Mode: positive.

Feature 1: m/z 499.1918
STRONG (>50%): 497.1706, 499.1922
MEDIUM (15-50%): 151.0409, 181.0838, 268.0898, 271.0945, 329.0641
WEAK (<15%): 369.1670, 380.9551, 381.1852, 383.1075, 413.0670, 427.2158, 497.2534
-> Ion formula probably C25H32NaO9+. This ion alone may not settle the call. Eluted at 3.4 min.

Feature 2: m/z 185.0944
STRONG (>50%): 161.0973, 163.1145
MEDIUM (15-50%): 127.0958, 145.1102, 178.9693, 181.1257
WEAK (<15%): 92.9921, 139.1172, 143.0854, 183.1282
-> Ion formula probably C13H13O+. May be an in-source fragment. Eluted at 3.5 min.

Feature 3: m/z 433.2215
STRONG (>50%): 307.1669 [C21H23O2+], 349.1790 [C23H25O3+ (CH8O4 lost)]
MEDIUM (15-50%): 107.0474, 131.0440, 173.0983, 185.1322 [C14H17+], 187.1103 [C13H15O+], 308.1740, 361.1745, 379.1891 [C24H27O4+ (3 H2O lost)]
WEAK (<15%): 123.0455, 133.0494 [C5H9O4+], 147.0754, 169.0634 [C12H9O+], 171.0764, 173.0620, 180.0746, 188.1099, 197.0838, 201.1234, 213.1243, 237.1056, 263.1355, 285.1482 [C18H21O3+], 309.1880, 319.1846, 361.0101, 433.2192 [C24H33O7+ (precursor)]
-> Ion formula probably C24H33O7+. This scan alone may not settle the call. (p = 0.80). Eluted at 3.8 min.
Candidates for C24H32O7 [M+H]+, with the chance of each: CCOC(=O)OC1(C(=O)CO)CCC2C3CCC4=CC(=O)C=CC4(C)C3C(O)CC21C 0.14; CCOC(=O)OCC(=O)C1(O)CCC2C3CCC4=CC(=O)C=CC4(C)C3C(O)CC21C 0.03; not listed 0.83

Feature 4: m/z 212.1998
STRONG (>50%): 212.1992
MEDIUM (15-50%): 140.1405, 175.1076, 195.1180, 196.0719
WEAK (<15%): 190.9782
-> Ion formula probably C13H26NO+. Eluted at 4.1 min.

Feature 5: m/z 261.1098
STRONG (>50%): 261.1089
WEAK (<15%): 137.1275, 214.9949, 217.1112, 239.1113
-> Ion formula probably C13H18NaO4+. Eluted at 4.1 min.

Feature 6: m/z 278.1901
STRONG (>50%): 278.1897 [C20H24N+ (precursor)]
MEDIUM (15-50%): 233.1323 [C18H17+ (C2H7N lost)]
WEAK (<15%): 91.0541 [C7H7+], 105.0698 [C8H9+], 111.0428, 117.0706 [C9H9+], 141.0708 [C11H9+], 151.0736, 154.0796, 155.0850 [C12H11+], 164.1152, 165.0733, 178.0722, 190.0846, 191.0870, 192.0917, 193.9936, 203.0832, 204.0930 [C16H12+•], 205.0982, 206.1035, 216.0903, 217.0971, 218.0406, 218.1065, 220.1280, 231.1194, 234.1316
-> Ion formula C20H24N+; adduct and structure open. This scan alone may not settle the call. (p = 0.98). Eluted at 4.2 min.

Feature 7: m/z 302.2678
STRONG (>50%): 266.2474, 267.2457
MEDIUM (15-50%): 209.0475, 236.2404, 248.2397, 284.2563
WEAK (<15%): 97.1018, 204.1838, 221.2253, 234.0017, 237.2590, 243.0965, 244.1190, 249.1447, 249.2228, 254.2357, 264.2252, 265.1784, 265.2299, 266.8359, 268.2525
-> Ion formula probably C17H36NO3+. This scan alone may not settle the call. Eluted at 4.7 min.

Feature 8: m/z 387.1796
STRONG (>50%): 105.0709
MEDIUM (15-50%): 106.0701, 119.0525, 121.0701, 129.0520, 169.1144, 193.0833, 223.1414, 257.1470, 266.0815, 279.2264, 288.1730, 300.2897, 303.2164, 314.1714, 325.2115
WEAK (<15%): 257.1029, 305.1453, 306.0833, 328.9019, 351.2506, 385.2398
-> Ion formula C22H27O6+; adduct and structure open. This scan alone may not settle the call. Much of the strong signal is not assigned to this ion. Eluted at 4.8 min.

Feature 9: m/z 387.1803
STRONG (>50%): 105.0699 [C8H9+]
MEDIUM (15-50%): 121.0656 [C8H9O+], 387.1802 [C22H27O6+ (precursor)]
WEAK (<15%): 106.0738, 119.0542, 147.0644 [C6H11O4+], 267.1244
-> [M+H]+ of C22H26O6; best candidate, uncertain: Cc1ccc(C2OC3COC(c4ccc(C)cc4)OC3C(C(O)CO)O2)cc1. (p = 0.51). Eluted at 4.8 min.
Candidates for C22H26O6 [M+H]+, with the chance of each: Cc1ccc(C2OC3COC(c4ccc(C)cc4)OC3C(C(O)CO)O2)cc1 0.51; Cc1ccc(C2OCC(C3OC(c4ccc(C)cc4)OC3C(O)CO)O2)cc1 0.05; Cc1ccc(C2OCC(C(O)C(O)C3COC(c4ccc(C)cc4)O3)O2)cc1 0.04; not listed 0.40

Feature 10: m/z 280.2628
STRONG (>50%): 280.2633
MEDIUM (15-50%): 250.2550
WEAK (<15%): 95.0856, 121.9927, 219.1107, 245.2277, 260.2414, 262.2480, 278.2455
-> Ion formula C18H34NO+; adduct and structure open. This scan alone may not settle the call. Eluted at 4.9 min.

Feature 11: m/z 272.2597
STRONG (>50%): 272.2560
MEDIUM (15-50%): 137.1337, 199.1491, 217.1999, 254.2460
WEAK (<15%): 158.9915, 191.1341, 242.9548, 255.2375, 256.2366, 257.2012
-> Ion formula probably C16H34NO2+. Eluted at 5.0 min.

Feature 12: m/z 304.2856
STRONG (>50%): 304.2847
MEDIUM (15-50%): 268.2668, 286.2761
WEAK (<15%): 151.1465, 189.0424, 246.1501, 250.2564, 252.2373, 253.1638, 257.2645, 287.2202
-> Ion formula probably C17H38NO3+. Eluted at 5.1 min.

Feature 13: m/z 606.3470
STRONG (>50%): 227.1310 [C15H17NO+•]
MEDIUM (15-50%): 93.0710 [C7H9+], 157.0761, 171.1032 [C12H13N+•], 213.1155 [C14H15NO+•], 245.1373 [C12H21O5+], 323.1286 [C20H19O4+], 331.2238, 349.1932, 351.1258 [C14H23O10+], 359.0963, 361.1216, 369.1876 [C19H29O7+], 381.0761, 383.1906 [C16H31O10+], 397.2106 [C20H31NO7+•], 401.2198, 402.2234, 411.2363 [C22H35O7+], 415.2227 [C20H33NO8+•], 419.0341, 443.2689, 476.8909, 551.2303, 553.3015 [C29H45O10+ (2 H2O + NH3 lost)], 559.3577, 571.3400
WEAK (<15%): 506.9953
-> Ion formula C29H52NO12+; adduct and structure open. Likely class: Glycerolipids. This scan alone may not settle the call. (p = 0.95). Eluted at 5.2 min.

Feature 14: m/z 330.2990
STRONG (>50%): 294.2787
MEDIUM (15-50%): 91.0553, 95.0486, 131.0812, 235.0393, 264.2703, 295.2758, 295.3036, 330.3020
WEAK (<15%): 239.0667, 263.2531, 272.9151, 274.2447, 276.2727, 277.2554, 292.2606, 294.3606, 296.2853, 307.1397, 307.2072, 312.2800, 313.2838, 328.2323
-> Ion formula probably C19H40NO3+. Eluted at 5.2 min.

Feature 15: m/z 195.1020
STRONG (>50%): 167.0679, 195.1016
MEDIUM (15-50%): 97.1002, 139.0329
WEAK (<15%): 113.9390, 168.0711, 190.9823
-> Ion formula C11H15O3+; adduct and structure open. This scan alone may not settle the call. Much of the strong signal is not assigned to this ion. Eluted at 5.2 min.

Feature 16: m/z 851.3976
STRONG (>50%): 437.1938
MEDIUM (15-50%): 807.9936
WEAK (<15%): 95.0518, 180.0898, 268.2595, 270.1159, 279.1186, 360.9977, 371.2111, 371.3188, 372.3473, 373.0851, 393.2193, 393.3108 [C26H42NaO+], 411.9539, 416.2303, 433.2693 [C27H38NaO3+], 438.1886, 438.2136 [C28H31NaO3+•], 439.1846 [C27H28NaO4+], 439.2110, 458.3015, 541.3229 [C25H49O12+], 566.9500, 570.9612, 673.2935 [C37H46NaO10+], 676.0068, 849.4986
-> Ion formula probably C48H60NaO12+. This scan alone may not settle the call. (p = 0.77). Eluted at 5.3 min.

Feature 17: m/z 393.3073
STRONG (>50%): 393.3064 [C21H42N2NaO3+ (precursor)]
MEDIUM (15-50%): 335.3014 [C19H40N2NaO+ (C2H2O2 lost)]
WEAK (<15%): 126.0508, 192.0674, 213.2152, 231.1173, 245.1333, 251.9393, 268.2640 [C17H34NO+], 269.2708, 270.2599, 279.1560, 290.2502, 291.2441 [C18H31N2O+], 292.2560, 320.2900 [C19H39NNaO+ (C2H3NO2 lost)], 336.3068, 349.3255, 356.2351, 357.2353, 358.2251, 377.2211, 384.2971
-> Ion formula probably C21H42N2NaO3+. This ion alone may not settle the call. (p = 0.87). Eluted at 5.3 min.

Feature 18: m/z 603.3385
STRONG (>50%): 227.1264 [C12H19O4+], 415.2337 [C21H35O8+]
MEDIUM (15-50%): 397.2207 [C21H33O7+], 416.2361, 567.3145 [C30H47O10+ (2 H2O lost)], 585.3323
WEAK (<15%): 125.0966 [C8H13O+], 161.1225, 171.1032, 189.1061, 199.0918, 201.1333, 219.1335, 228.1288, 229.1288, 244.1516, 245.1383 [C12H21O5+], 246.1426, 269.1935, 305.1767 [C18H25O4+], 323.1930, 393.3057, 398.2278, 417.2570, 549.3159, 568.3192, 586.3330, 601.0755
-> Ion formula probably C30H51O12+. Eluted at 5.3 min.

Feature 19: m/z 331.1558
STRONG (>50%): 148.9890, 331.1522 [C14H28NaO5S+ (precursor)]
WEAK (<15%): 97.0626 [C4H10NaO+], 113.0578 [C4H10NaO2+], 139.1087 [C7H16NaO+], 149.9933, 188.0046, 193.1780, 207.1253, 211.1334 [C12H19O3+], 236.0446, 240.1518, 253.0719, 268.2357, 277.2167, 279.2336, 291.1790, 295.2325, 312.0322, 329.1454, 329.3026
-> Ion formula probably C14H28NaO5S+. This ion alone may not settle the call. (p = 0.66). Eluted at 5.4 min.

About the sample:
Source: Homo sapiens
Instrument: maXis
Preparation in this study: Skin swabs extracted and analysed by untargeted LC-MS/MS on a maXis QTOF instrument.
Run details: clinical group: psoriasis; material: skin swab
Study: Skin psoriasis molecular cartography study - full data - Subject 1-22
